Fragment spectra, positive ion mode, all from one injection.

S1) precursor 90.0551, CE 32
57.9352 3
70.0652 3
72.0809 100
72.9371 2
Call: Best ion formula, uncertain: C3H8NO2+. Some main peaks are unassigned, so the spectrum may be mixed. The spectrum may be mixed. RT = 611 s

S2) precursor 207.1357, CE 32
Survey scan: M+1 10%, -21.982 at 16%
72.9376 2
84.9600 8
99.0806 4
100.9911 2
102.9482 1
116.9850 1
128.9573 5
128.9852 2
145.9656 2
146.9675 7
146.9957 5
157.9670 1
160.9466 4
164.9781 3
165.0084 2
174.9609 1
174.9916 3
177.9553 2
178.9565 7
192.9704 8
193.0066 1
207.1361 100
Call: Best ion formula, uncertain: C11H20NaO2+. Another ion of the same compound would help confirm this. RT = 613 s

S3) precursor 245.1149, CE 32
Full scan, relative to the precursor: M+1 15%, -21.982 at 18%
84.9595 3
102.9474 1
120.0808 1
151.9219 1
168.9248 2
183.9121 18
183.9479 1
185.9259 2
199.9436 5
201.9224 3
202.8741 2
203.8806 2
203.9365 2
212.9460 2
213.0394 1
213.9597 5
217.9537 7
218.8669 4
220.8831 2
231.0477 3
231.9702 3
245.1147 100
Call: Reads as inorganic or metal-containing ion. Estimated probability 0.80. RT = 612 s

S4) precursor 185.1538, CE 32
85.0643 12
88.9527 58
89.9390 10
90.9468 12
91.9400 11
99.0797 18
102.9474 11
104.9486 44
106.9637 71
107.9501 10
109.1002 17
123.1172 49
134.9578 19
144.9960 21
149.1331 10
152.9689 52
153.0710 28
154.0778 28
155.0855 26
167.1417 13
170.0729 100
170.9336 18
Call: Ion C11H21O2+, likely [M+H]+ of C11H20O2; structure open. The spectrum may be mixed. RT = 614 s

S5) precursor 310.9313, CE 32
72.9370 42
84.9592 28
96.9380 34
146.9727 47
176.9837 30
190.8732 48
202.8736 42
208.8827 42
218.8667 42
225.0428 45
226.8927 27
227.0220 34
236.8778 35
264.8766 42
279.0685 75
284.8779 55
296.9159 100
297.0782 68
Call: Reads as inorganic or metal-containing ion. Estimated probability 0.80. The spectrum may be mixed. RT = 617 s

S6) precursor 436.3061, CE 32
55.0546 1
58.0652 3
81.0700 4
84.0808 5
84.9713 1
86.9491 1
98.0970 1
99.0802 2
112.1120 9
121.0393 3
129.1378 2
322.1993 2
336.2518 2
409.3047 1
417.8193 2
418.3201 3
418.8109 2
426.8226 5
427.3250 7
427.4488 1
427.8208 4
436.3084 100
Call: Best ion formula, uncertain: C25H42NO5+. A better scan would help confirm this. The spectrum may be mixed. RT = 612 s

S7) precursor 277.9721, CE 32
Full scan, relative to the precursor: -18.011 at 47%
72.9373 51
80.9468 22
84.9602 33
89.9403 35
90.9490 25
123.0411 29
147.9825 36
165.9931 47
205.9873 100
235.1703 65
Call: Reads as inorganic or metal-containing ion. Estimated probability 0.80. RT = 617 s

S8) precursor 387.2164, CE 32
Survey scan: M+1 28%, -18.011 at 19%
80.9471 54
109.0645 58 C7H9O+
129.0709 62 C10H9+
299.2003 100 C20H27O2+ loss of C3H4O3
351.1958 78 C23H27O3+ loss of 2 H2O
369.1335 95
Call: Best ion formula, uncertain: C23H31O5+. Estimated probability 0.72. RT = 611 s.
Ranked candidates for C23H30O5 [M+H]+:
CC(=O)CCCC(O)C(O)C=CC=CC=CC=CC(O)COc1ccccc1, p=11%
CC12CCC(=O)C=C1CCC1C2CCC2(C)C(C(=O)C(O)CC(=O)O)=CCC12, p=3%
other, p=86%

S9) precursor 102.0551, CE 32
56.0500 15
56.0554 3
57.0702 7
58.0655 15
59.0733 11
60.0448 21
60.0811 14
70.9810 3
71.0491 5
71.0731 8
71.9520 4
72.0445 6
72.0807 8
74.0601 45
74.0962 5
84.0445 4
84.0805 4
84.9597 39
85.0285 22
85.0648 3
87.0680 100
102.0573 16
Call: Ion C4H8NO2+, likely [M+H]+ of C4H7NO2; structure open. The spectrum may be mixed. RT = 613 s

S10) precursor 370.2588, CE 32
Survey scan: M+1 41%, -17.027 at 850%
55.0021 3
59.0074 4
95.0846 5
109.1014 9 C8H13+
135.1172 5 C10H15+
139.0766 7
149.1330 7 C11H17+
151.1495 5
195.1373 43 C12H19O2+ loss of C8H17NO3
281.1725 8
370.2603 100 C20H36NO5+ (precursor)
Call: Ion C20H36NO5+, likely [M+NH4]+ of C20H32O5; structure open. Estimated probability 0.90. RT = 613 s

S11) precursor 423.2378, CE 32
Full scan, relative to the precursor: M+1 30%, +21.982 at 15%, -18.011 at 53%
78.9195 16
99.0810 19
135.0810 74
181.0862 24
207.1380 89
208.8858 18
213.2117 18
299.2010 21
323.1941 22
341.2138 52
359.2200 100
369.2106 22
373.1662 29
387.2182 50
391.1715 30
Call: Low-mass fragments fit 135.0810 C9H11O+, 99.0810 C6H11O+. RT = 617 s

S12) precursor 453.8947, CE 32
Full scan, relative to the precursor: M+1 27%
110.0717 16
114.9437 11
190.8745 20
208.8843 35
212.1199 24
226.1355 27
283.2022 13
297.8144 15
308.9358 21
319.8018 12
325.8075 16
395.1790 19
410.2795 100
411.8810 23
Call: Reads as inorganic or metal-containing ion. A better scan would help confirm this. Estimated probability 0.78. RT = 617 s

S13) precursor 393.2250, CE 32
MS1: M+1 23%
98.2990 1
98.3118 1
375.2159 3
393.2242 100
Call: The ion is C20H34NaO6+. A better scan would help confirm this. RT = 615 s

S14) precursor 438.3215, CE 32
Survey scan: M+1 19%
60.0810 3 C3H10N+
71.0855 2 C5H11+
104.1064 2 C5H14NO+
112.1116 2 C7H14N+
302.7661 1
438.3228 100 C25H44NO5+ (precursor)
Call: Best ion formula, uncertain: C25H44NO5+. Estimated probability 0.59. RT = 617 s

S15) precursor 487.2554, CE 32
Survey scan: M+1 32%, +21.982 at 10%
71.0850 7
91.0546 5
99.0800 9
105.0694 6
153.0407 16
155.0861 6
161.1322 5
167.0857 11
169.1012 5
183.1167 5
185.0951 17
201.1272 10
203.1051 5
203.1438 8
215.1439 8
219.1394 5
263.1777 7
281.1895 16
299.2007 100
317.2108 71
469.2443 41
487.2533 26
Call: Precursor loses H2O to 469.2443. Tentative formulas, best first: C25H35N4O6+ (83% of fragment height). The first would be C25H34N4O6 as [M+H]+. If C25H35N4O6+: fragments: 469.2443 C25H33N4O5+, 317.2108 C20H29O3+, 299.2007 C20H27O2+, 281.1895 C20H25O+, 215.1439 C15H19O+, 203.1438 C14H19O+, 201.1272 C14H17O+, 183.1167 C14H15+, 169.1012 C13H13+, 167.0857 C13H11+, 161.1322 C12H17+, 155.0861 C12H11+, 153.0407 C5H5N4O2+, 105.0694 C8H9+, 99.0800 C6H11O+, 91.0546 C7H7+, 71.0850 C5H11+. RT = 615 s

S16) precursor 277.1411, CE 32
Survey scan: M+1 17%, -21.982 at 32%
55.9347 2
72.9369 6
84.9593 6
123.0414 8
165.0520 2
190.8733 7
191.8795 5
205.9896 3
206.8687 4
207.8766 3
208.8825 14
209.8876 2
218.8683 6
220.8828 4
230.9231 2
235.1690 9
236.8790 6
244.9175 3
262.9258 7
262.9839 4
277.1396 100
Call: Reads as inorganic or metal-containing ion. Estimated probability 0.80. RT = 618 s

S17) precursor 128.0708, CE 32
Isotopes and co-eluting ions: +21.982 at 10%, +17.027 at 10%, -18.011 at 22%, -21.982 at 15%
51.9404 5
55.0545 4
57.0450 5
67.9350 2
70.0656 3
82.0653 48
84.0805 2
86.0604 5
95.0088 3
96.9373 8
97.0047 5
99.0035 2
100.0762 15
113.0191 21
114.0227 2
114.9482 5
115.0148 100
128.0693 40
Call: The ion is C6H10NO2+. RT = 611 s

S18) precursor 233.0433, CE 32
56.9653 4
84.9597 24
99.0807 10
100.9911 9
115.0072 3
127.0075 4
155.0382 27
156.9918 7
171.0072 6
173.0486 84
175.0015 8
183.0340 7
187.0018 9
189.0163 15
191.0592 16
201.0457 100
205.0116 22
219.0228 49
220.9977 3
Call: Unknown. The spectrum may be mixed. RT = 612 s

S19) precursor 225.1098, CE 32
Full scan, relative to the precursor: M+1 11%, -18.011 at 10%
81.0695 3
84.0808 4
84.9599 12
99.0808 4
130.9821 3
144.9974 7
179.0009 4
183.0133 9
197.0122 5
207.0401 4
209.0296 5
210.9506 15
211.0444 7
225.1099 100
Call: Low-mass fragments fit 99.0808 C6H11O+, 84.0808 C5H10N+, 81.0695 C6H9+. RT = 618 s

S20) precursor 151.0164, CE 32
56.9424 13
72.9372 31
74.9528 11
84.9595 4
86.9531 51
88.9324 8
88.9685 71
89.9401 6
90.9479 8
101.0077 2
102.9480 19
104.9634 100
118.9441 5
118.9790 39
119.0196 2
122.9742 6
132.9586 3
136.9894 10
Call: Reads as inorganic or metal-containing ion. Estimated probability 0.80. The spectrum may be mixed. RT = 614 s

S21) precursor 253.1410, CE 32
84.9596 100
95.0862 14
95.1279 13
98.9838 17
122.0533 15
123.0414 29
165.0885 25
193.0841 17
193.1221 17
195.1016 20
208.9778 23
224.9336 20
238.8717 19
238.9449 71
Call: Reads as inorganic or metal-containing ion. Estimated probability 0.80. The spectrum may be mixed. RT = 615 s

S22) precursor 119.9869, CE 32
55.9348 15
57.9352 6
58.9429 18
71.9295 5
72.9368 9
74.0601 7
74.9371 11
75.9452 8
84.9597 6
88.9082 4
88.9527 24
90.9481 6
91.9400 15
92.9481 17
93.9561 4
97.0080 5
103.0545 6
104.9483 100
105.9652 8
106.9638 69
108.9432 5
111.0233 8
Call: Reads as inorganic or metal-containing ion. Estimated probability 0.80. The spectrum may be mixed. RT = 614 s

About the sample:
Sample origin: Homo sapiens
Instrument: Thermo Q Exactive HF-X Orbitrap
Sample metadata: birth outcome: Not-live birth; material: seminal plasma; clinical group: low semen quality; chromatography: Reversed phase; Acquity UPLC HSS T3 C18 (100 x 2.1mm, 1.8um); seminal quality: LSQ
Project: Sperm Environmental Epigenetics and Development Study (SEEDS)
